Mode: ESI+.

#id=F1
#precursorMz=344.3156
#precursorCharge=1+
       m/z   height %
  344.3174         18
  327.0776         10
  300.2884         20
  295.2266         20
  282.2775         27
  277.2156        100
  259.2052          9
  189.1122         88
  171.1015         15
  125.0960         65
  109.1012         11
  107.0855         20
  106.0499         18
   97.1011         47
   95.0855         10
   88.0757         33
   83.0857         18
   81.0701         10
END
Ion formula probably C20H42NO3+. RT = 5.2 min.
Annotated peaks: 81.0701: C6H9+ | 83.0857: C6H11+ | 95.0855: C7H11+ | 97.1011: C7H13+ | 107.0855: C8H11+ | 109.1012: C8H13+ | 125.0960: C8H13O+ | 171.1015: C9H15O3+ | 282.2775: C18H36NO+ | 300.2884: C18H38NO2+ | 344.3174: precursor

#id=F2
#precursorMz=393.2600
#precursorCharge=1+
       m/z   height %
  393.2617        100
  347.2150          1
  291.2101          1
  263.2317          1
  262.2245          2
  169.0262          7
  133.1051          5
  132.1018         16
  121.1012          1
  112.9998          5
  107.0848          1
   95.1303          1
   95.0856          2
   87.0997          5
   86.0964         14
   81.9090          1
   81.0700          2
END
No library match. No formula scored well. Low-mass fragments fit 121.1012 C9H13+, 95.0856 C7H11+, 86.0964 C5H12N+, 81.0700 C6H9+. RT = 5.3 min

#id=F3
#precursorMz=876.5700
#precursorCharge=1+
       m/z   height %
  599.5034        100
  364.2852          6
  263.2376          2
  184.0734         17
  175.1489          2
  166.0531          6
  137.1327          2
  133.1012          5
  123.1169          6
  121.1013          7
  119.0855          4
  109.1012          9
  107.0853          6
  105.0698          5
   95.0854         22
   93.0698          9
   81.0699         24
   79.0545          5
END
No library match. No formula scored well. Low-mass fragments fit 123.1169 C9H15+, 121.1013 C9H13+, 109.1012 C8H13+, 107.0853 C8H11+, 105.0698 C8H9+, 95.0854 C7H11+, 93.0698 C7H9+, 81.0699 C6H9+, 79.0545 C6H7+. RT = 5.3 min

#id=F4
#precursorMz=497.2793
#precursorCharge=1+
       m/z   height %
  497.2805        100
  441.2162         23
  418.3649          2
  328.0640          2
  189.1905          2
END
Tentatively bis(2,4-ditert-butylphenyl) hydrogen phosphate, CC(C)(C)c1ccc(OP(=O)(O)Oc2ccc(C(C)(C)C)cc2C(C)(C)C)c(C(C)(C)C)c1 (C28H43O4P, [M+Na]+). Likely class: Organic phosphoric acids and derivatives. Another ion of the same compound would help confirm this. RT = 5.8 min.
Annotated peaks: 441.2162: C24H35NaO4P+ | 497.2805: precursor

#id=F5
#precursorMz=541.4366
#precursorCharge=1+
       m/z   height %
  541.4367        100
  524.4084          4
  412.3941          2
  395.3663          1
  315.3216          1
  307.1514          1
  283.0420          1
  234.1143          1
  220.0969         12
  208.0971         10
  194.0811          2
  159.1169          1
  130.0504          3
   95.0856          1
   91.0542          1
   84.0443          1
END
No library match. Candidate ion formulas, none certain: C34H57N2O3+, score 0.75. Under C34H57N2O3+: fragment formulas: 524.4084 C34H54NO3+, 412.3941 C29H50N+, 395.3663 C29H47+, 220.0969 C12H14NO3+, 208.0971 C11H14NO3+, 194.0811 C10H12NO3+, 159.1169 C12H15+, 130.0504 C5H8NO3+, 95.0856 C7H11+, 91.0542 C7H7+, 84.0443 C4H6NO+. Mass differences fit NH3 to 524.4084, C5H7NO3 to 412.3941. RT = 5.8 min

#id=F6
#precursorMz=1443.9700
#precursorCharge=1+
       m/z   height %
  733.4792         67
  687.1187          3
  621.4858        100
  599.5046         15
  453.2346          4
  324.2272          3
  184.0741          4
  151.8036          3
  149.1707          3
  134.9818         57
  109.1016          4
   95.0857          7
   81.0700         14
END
Ion formula probably C80H142NaO16P2+. Another ion of the same compound would help confirm this. Much of the strong signal is not assigned to this ion. RT = 5.8 min

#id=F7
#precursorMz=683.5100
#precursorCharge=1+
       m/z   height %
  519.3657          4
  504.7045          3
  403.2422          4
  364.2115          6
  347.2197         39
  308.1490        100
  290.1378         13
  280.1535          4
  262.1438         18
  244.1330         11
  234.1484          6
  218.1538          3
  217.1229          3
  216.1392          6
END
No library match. Candidate ion formulas, none certain: C38H72N2O6P+, score 0.12. RT = 6.1 min

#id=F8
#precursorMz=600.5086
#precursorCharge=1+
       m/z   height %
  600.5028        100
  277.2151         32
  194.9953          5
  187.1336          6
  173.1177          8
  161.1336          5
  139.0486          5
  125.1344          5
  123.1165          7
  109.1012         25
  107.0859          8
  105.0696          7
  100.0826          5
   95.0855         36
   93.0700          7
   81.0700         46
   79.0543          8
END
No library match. Candidate ion formulas, none certain: C37H66N3O3+, score 0.16. Low-mass fragments fit 161.1336 C12H17+, 123.1165 C9H15+, 109.1012 C8H13+, 107.0859 C8H11+, 105.0696 C8H9+, 95.0855 C7H11+, 93.0700 C7H9+, 81.0700 C6H9+, 79.0543 C6H7+. RT = 6.4 min

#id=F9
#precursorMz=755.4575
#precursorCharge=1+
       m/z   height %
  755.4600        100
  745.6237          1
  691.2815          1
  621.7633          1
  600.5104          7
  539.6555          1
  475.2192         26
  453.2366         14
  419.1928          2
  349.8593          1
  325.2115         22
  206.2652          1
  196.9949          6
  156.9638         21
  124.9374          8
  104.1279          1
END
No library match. Candidate ion formulas, none certain: C41H73O6P2S+, score 0.08. RT = 7.3 min

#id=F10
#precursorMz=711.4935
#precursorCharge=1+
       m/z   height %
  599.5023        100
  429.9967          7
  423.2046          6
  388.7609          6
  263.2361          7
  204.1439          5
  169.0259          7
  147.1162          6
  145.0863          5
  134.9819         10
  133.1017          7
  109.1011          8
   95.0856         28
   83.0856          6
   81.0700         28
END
[M+H]+ of C40H71O8P; a weak lead is CCCCCC=CCC=CCCCCCCCC(=O)OCC(COP(=O)(O)OC)OC(=O)CCCCCCCC=CCC=CCCCCC or something close to it. A better scan would help confirm this. RT = 7.5 min.
Possible structures for C40H71O8P [M+H]+ (probability): CCCCCC=CCC=CCCCCCCCC(=O)OCC(COP(=O)(O)OC)OC(=O)CCCCCCCC=CCC=CCCCCC 51% | none of these 49%
Annotated peaks: 81.0700: C6H9+ | 83.0856: C6H11+ | 95.0856: C7H11+ | 109.1011: C8H13+ | 133.1017: C10H13+ | 145.0863: C7H13O3+ | 147.1162: C11H15+ | 169.0259: C4H10O5P+ | 263.2361: C18H31O+ | 599.5023: C39H67O4+

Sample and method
Sample origin: Zea mays, Bacillus subtilis
Mass spectrometer: Q-Exactive
Preparation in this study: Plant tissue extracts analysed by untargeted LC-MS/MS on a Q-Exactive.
Run details: material: seed; time: time point T3
Project: Corn Time Laps II
